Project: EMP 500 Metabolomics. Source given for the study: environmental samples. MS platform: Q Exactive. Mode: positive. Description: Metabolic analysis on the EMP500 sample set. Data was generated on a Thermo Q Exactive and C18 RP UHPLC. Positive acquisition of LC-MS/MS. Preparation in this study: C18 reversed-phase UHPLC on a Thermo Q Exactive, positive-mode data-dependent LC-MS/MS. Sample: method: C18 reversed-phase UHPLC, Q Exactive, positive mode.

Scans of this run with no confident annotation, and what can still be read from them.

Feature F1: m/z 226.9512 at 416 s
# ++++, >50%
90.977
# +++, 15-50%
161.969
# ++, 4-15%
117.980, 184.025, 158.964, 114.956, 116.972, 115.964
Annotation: Reads as inorganic or metal-containing ion. Estimated probability 0.80.

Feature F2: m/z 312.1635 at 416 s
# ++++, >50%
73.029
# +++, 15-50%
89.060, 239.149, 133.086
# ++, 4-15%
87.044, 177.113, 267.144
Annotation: C12H26NO8+; most likely C12H22O8 as [M+NH4]+. No structure assigned. Class: Carboxylic acids and derivatives. Estimated probability 0.75.
Peaks:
73.029: C3H5O2+
87.044: C4H7O2+
89.060: C4H9O2+
133.086: C6H13O3+
177.113: C8H17O4+
239.149: C10H23O6+
267.144: C11H23O7+
Ranked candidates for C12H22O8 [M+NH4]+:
O=COCCOCCOCCOCCOCCOC=O (in silico) (0.18)
none of these (0.82)

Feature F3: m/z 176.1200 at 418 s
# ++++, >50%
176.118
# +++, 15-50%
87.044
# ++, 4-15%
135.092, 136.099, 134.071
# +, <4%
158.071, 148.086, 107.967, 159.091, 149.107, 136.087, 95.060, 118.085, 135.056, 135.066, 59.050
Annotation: C10H14N3+; most likely C10H13N3 as [M+H]+. No structure assigned.

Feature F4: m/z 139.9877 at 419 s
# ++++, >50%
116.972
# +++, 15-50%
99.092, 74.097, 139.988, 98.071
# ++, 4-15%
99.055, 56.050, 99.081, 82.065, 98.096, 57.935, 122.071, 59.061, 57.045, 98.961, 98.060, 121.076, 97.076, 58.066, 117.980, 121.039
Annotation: Reads as nickel adduct ion (NiC4H6N2+). Estimated probability 0.60.

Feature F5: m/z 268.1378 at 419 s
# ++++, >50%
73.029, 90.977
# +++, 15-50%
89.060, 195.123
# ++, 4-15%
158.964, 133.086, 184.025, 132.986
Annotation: C10H22NO7+; most likely C10H18O7 as [M+NH4]+. No structure assigned. Class: Carboxylic acids and derivatives. This scan alone may not settle the call. Estimated probability 0.82.
Peaks:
73.029: C3H5O2+
89.060: C4H9O2+
133.086: C6H13O3+
195.123: C8H19O5+
Ranked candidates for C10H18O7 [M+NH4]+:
2-[2-[2-(2-formyloxyethoxy)ethoxy]ethoxy]ethyl formate, O=COCCOCCOCCOCCOC=O (0.36)
O=CC(=O)OCCOCCOCCOCCO (in silico) (0.05)
none of these (0.59)

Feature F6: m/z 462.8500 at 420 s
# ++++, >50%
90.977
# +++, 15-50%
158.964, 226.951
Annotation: Reads as salt cluster ion (C4H8O10Cl2Na6K+). Estimated probability 0.87.

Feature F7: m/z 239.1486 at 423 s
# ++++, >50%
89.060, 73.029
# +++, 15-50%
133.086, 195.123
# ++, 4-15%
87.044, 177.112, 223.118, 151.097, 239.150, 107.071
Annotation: [M+H]+ of C10H22O6, probably pentaethylene glycol, OCCOCCOCCOCCOCCO. Class: Organooxygen compounds. Estimated probability 0.88.
Peaks:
73.029: C3H5O2+
87.044: C4H7O2+
89.060: C4H9O2+ from *CCOCCO
107.071: C4H11O3+ from *OCCOCCO
133.086: C6H13O3+ from *CCOCCOCCO
151.097: C6H15O4+ from *OCCOCCOCCO
177.112: C8H17O4+ from *CCOCCOCCOCCO
195.123: C8H19O5+
223.118: C9H19O6+
239.150: C10H23O6+ (precursor)
Ranked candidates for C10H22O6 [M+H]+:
pentaethylene glycol, OCCOCCOCCOCCOCCO (0.88)
none of these (0.12)

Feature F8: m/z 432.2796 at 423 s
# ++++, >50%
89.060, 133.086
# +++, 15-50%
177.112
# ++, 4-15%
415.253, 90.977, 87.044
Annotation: [M+NH4]+ of C18H38O10, probably Nonaethylene glycol, OCCOCCOCCOCCOCCOCCOCCOCCOCCO. Estimated probability 0.88.
Peaks:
87.044: C4H7O2+
89.060: C4H9O2+ from *CCOCCO
133.086: C6H13O3+ from *CCOCCOCCO
177.112: C8H17O4+ from *CCOCCOCCOCCO
415.253: C18H39O10+
Ranked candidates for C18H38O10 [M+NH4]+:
Nonaethylene glycol, OCCOCCOCCOCCOCCOCCOCCOCCOCCO (0.88)
none of these (0.12)

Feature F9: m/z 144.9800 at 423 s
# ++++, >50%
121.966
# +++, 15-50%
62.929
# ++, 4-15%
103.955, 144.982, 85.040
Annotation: Reads as inorganic or metal-containing ion. This scan alone may not settle the call. Estimated probability 0.78.

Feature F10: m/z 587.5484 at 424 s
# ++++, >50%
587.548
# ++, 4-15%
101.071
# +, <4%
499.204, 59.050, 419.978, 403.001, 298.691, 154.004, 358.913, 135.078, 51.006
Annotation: Reads as inorganic or metal-containing ion. This scan alone may not settle the call. Estimated probability 0.78.

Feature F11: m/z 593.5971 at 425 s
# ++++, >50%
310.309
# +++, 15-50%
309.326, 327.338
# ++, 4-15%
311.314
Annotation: Likely CCCCCCCCCCCCCCCCCC(=O)NCCNC(=O)CCCCCCCCCCCCCCCCC or a close isomer (C38H76N2O2, [M+H]+). Class: Fatty Acyls. Estimated probability 0.75.
Peaks:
309.326: C20H41N2+
310.309: C20H40NO+
327.338: C20H43N2O+
Ranked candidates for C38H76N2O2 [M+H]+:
CCCCCCCCCCCCCCCCCC(=O)NCCNC(=O)CCCCCCCCCCCCCCCCC (0.75)
none of these (0.25)

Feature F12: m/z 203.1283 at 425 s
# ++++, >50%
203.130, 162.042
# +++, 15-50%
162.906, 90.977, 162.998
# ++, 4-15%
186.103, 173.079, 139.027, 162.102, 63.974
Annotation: Neutral losses: NH3 to 186.103. Fragments with one fitting formula: 162.102 C9H12N3+.

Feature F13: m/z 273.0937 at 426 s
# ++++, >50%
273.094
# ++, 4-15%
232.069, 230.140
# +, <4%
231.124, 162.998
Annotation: Ion formula probably C10H18NaO7+. Another ion of the same compound would help confirm this.

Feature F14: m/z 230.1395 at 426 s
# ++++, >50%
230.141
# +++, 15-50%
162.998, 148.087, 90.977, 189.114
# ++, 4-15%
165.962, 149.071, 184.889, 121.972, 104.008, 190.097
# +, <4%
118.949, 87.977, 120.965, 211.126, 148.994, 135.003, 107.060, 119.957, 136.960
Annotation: Ion formula probably C12H16N5+. This scan alone may not settle the call.

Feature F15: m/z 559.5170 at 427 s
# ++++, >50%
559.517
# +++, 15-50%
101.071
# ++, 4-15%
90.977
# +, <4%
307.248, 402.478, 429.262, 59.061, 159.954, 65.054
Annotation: [M+Na]+ of C34H68N2O2; a weak lead is N-[2-(hexadecanoylamino)ethyl]hexadecanamide, CCCCCCCCCCCCCCCC(=O)NCCNC(=O)CCCCCCCCCCCCCCC or something close to it. Class: Fatty Acyls. Another ion of the same compound would help confirm this. Estimated probability 0.62.
Peaks:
59.061: C2H7N2+
101.071: C4H9N2O+
559.517: C34H68N2NaO2+ (precursor)

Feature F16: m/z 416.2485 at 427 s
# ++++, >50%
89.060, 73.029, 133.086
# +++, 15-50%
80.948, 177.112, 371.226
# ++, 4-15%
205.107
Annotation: C17H38NO10+; most likely C17H34O10 as [M+NH4]+. No structure assigned. Estimated probability 0.89.
Peaks:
73.029: C3H5O2+
89.060: C4H9O2+
133.086: C6H13O3+
177.112: C8H17O4+
205.107: C9H17O5+
371.226: C16H35O9+
Ranked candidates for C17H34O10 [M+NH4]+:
O=COCCOCCOCCOCCOCCOCCOCCOCCO (in silico) (0.21)
none of these (0.79)
